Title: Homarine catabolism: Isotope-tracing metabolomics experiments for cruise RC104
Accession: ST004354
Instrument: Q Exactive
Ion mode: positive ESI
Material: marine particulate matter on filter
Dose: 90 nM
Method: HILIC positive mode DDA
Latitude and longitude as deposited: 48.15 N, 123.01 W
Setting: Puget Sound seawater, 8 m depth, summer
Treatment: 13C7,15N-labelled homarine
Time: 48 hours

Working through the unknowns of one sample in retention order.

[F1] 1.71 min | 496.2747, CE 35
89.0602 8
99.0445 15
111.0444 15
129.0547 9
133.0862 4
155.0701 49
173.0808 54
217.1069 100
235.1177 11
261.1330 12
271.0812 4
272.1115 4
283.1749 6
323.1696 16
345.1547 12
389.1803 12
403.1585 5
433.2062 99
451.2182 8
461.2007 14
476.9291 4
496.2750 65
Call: Best ion formula, uncertain: C22H42NO11+.
Peak assignments: 496.2750: C22H42NO11+ precursor; 451.2182: C20H35O11+ (loss of C2H7N); 283.1749: C12H27O7+; 271.0812: C12H15O7+; 261.1330: C12H21O6+; 235.1177: C10H19O6+; 217.1069: C10H17O5+; 173.0808: C8H13O4+; 155.0701: C8H11O3+; 133.0862: C6H13O3+; 129.0547: C6H9O3+; 111.0444: C6H7O2+; 99.0445: C5H7O2+; 89.0602: C4H9O2+

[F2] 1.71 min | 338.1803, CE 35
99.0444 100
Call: Tentatively C=CC(=O)OCCOCCOCCOCCOCCC(=O)O (C14H24O8, [M+NH4]+). Class: Carboxylic acids and derivatives.
Structure candidates for C14H24O8 [M+NH4]+, most likely first: 0.67 C=CC(=O)OCCOCCOCCOCCOCCC(=O)O; 0.03 C=C1C(=O)OCCOCCOCCOCCOCCOC1O (in silico); 0.30 something else
Peak assignments: 99.0444: C5H7O2+

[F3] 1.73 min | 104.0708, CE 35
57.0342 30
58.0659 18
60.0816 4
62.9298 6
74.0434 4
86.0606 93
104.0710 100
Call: [M+H]+ of C4H9NO2, probably 3-aminoisobutanoic acid, CC(CN)C(=O)O.
Structure candidates for C4H9NO2 [M+H]+, most likely first: 0.80 3-aminoisobutanoic acid, CC(CN)C(=O)O; 0.20 something else
Peak assignments: 104.0710: C4H10NO2+ precursor; 86.0606: C4H8NO+ (loss of H2O); 60.0816: C3H10N+ (loss of CO2); 58.0659: C3H8N+ (loss of CH2O2); 57.0342: C3H5O+ (loss of CH5NO)

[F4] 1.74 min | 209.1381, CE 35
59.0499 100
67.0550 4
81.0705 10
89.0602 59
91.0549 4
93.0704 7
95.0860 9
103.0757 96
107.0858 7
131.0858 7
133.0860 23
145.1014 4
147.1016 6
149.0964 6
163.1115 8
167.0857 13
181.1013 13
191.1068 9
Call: Fragments with one fitting formula: 147.1016 C7H15O3+, 133.0860 C6H13O3+, 107.0858 C8H11+, 103.0757 C5H11O2+, 95.0860 C7H11+, 93.0704 C7H9+, 89.0602 C4H9O2+, 81.0705 C6H9+. Commonly read as 133.0860 (polyethylene glycol unit), 89.0602 (polyethylene glycol unit), though other structures fit. No confident formula. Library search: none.

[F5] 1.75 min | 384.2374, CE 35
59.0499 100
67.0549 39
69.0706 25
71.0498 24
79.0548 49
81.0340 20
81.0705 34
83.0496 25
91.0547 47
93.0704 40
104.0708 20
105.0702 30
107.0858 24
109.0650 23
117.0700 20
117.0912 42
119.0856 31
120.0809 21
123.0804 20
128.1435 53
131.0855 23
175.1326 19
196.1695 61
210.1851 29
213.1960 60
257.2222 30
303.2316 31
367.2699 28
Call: Best ion formula, uncertain: C20H34NO6+.
Peak assignments: 210.1851: C13H24NO+; 196.1695: C12H22NO+; 175.1326: C9H19O3+; 131.0855: C10H11+; 123.0804: C8H11O+; 119.0856: C9H11+; 117.0912: C6H13O2+; 117.0700: C9H9+; 109.0650: C7H9O+; 107.0858: C8H11+; 105.0702: C8H9+; 93.0704: C7H9+; 91.0547: C7H7+; 83.0496: C5H7O+; 81.0705: C6H9+; 81.0340: C5H5O+; 79.0548: C6H7+; 71.0498: C4H7O+; 69.0706: C5H9+; 67.0549: C5H7+; 59.0499: C3H7O+

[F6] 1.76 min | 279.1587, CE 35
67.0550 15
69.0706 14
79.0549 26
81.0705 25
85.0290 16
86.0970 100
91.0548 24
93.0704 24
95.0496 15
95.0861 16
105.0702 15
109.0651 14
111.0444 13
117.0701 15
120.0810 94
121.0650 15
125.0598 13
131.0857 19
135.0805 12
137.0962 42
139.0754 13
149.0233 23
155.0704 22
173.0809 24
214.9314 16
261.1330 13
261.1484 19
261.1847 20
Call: Neutral losses: H2O to 261.1484. Fragments with one fitting formula: 155.0704 C8H11O3+, 149.0233 C8H5O3+, 137.0962 C9H13O+, 135.0805 C9H11O+, 131.0857 C10H11+, 125.0598 C7H9O2+, 121.0650 C8H9O+, 120.0810 C8H10N+, 117.0701 C9H9+, 111.0444 C6H7O2+, 109.0651 C7H9O+, 105.0702 C8H9+, 95.0861 C7H11+, 95.0496 C6H7O+, 93.0704 C7H9+, 91.0548 C7H7+, 86.0970 C5H12N+, 85.0290 C4H5O2+, 81.0705 C6H9+, 79.0549 C6H7+. Commonly read as 149.0233 (phthalate), 120.0810 (phenylalanine immonium), 91.0548 (benzyl or tropylium), though other structures fit. No confident formula. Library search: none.

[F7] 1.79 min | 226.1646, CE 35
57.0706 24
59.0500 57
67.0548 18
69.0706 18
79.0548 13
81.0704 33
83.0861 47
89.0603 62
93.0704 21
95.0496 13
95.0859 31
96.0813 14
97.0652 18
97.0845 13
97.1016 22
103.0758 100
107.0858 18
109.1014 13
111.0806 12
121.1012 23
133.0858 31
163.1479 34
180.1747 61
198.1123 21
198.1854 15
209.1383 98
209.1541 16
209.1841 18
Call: Neutral losses: NH3 to 209.1383. Fragments with one fitting formula: 109.1014 C8H13+, 107.0858 C8H11+, 97.1016 C7H13+, 96.0813 C6H10N+, 95.0859 C7H11+, 93.0704 C7H9+, 83.0861 C6H11+, 81.0704 C6H9+, 79.0548 C6H7+, 67.0548 C5H7+. No confident formula. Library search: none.

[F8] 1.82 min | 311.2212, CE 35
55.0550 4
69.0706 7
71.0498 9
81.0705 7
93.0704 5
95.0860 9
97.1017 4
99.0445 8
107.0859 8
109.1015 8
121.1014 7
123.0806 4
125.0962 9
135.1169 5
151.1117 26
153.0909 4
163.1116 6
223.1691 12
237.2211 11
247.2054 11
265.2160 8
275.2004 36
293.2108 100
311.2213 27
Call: The ion is C18H31O4+.

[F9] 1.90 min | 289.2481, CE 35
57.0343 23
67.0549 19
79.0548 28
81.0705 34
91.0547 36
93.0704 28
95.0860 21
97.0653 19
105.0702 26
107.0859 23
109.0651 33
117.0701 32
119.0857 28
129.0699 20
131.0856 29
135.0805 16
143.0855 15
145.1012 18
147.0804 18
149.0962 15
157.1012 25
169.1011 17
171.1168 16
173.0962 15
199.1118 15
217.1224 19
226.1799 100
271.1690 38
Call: Best ion formula, uncertain: C15H33N2O3+. This spectrum alone may not be enough to confirm it.
Peak assignments: 226.1799: C13H24NO2+ (loss of C2H9NO); 157.1012: C12H13+; 149.0962: C10H13O+; 147.0804: C10H11O+; 145.1012: C11H13+; 143.0855: C11H11+; 135.0805: C9H11O+; 131.0856: C10H11+; 129.0699: C10H9+; 119.0857: C9H11+; 117.0701: C9H9+; 109.0651: C7H9O+; 107.0859: C8H11+; 105.0702: C8H9+; 97.0653: C6H9O+; 95.0860: C7H11+; 93.0704: C7H9+; 91.0547: C7H7+; 81.0705: C6H9+; 79.0548: C6H7+; 67.0549: C5H7+; 57.0343: C3H5O+

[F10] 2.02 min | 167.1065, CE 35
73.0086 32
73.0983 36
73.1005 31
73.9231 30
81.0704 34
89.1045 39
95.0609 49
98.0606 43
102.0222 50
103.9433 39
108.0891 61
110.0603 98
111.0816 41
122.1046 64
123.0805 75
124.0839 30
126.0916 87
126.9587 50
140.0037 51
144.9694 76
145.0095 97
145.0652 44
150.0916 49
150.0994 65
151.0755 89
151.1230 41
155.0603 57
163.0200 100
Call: Best ion formula, uncertain: C10H15O2+. Much of the strong signal is not assigned to this ion.

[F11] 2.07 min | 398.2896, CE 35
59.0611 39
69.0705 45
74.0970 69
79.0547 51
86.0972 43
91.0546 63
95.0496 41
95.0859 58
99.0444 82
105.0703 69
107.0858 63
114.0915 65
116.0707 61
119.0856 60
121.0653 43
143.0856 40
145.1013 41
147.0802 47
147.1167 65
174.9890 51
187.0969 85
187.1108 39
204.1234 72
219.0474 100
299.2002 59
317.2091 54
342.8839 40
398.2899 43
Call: Best ion formula, uncertain: C22H40NO5+. This scan alone may not settle the call.
Structure candidates for C22H36O5 [M+NH4]+, most likely first: 0.14 Limaprost, CCCCC(C)CC(O)C=CC1C(O)CC(=O)C1CCCCC=CC(=O)O; 0.08 Prostalene, CCCCCC(C)(O)C=CC1C(O)CC(O)C1CC=C=CCCC(=O)OC; 0.04 Enisoprost, CCCCC(C)(O)CC=CC1C(O)CC(=O)C1CCC=CCCC(=O)OC; 0.74 something else
Peak assignments: 398.2899: C22H40NO5+ precursor; 204.1234: C9H18NO4+; 187.0969: C9H15O4+; 147.1167: C11H15+; 147.0802: C10H11O+; 145.1013: C11H13+; 143.0856: C11H11+; 121.0653: C8H9O+; 119.0856: C9H11+; 116.0707: C5H10NO2+; 114.0915: C6H12NO+; 107.0858: C8H11+; 105.0703: C8H9+; 99.0444: C5H7O2+; 95.0859: C7H11+; 95.0496: C6H7O+; 91.0546: C7H7+; 86.0972: C5H12N+; 79.0547: C6H7+; 74.0970: C4H12N+; 69.0705: C5H9+

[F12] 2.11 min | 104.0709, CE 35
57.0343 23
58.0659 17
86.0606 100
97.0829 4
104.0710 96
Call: [M+H]+ of C4H9NO2, probably 3-aminoisobutanoic acid, CC(CN)C(=O)O.
Structure candidates for C4H9NO2 [M+H]+, most likely first: 0.80 3-aminoisobutanoic acid, CC(CN)C(=O)O; 0.20 something else
Peak assignments: 104.0710: C4H10NO2+ precursor; 86.0606: C4H8NO+ (loss of H2O); 58.0659: C3H8N+ (loss of CH2O2); 57.0343: C3H5O+ (loss of CH5NO)

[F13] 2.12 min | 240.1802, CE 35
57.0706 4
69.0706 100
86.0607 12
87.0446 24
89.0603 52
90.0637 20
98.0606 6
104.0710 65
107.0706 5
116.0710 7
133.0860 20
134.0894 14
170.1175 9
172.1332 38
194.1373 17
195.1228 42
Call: The ion is C10H26NO5+. Class: Organooxygen compounds. This scan alone may not settle the call. The spectrum may be mixed.
Peak assignments: 195.1228: C8H19O5+ (loss of C2H7N); 172.1332: C9H18NO2+ (loss of CH8O3); 170.1175: C9H16NO2+ (loss of CH10O3); 107.0706: C4H11O3+; 89.0603: C4H9O2+; 87.0446: C4H7O2+; 69.0706: C5H9+; 57.0706: C4H9+

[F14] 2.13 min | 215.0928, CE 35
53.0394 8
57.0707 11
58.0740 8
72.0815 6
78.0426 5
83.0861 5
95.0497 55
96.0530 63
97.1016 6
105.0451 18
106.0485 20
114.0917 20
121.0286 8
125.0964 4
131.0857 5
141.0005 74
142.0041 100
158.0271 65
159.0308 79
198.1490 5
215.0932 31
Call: Neutral losses: C4H8 to 159.0308. Fragments with one fitting formula: 105.0451 C6H5N2+, 97.1016 C7H13+, 95.0497 C6H7O+, 83.0861 C6H11+, 72.0815 C4H10N+. No confident formula. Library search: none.

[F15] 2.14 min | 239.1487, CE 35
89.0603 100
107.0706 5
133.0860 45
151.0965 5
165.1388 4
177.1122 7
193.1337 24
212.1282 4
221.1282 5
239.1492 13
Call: [M+H]+ of C10H22O6, probably pentaethylene glycol, OCCOCCOCCOCCOCCO. Class: Organooxygen compounds.
Structure candidates for C10H22O6 [M+H]+, most likely first: 0.82 pentaethylene glycol, OCCOCCOCCOCCOCCO; 0.18 something else
Peak assignments: 239.1492: C10H23O6+ precursor; 177.1122: C8H17O4+ from *CCOCCOCCOCCO; 151.0965: C6H15O4+ from *OCCOCCOCCO; 133.0860: C6H13O3+ from *CCOCCOCCO; 107.0706: C4H11O3+ from *OCCOCCO; 89.0603: C4H9O2+ from *CCOCCO
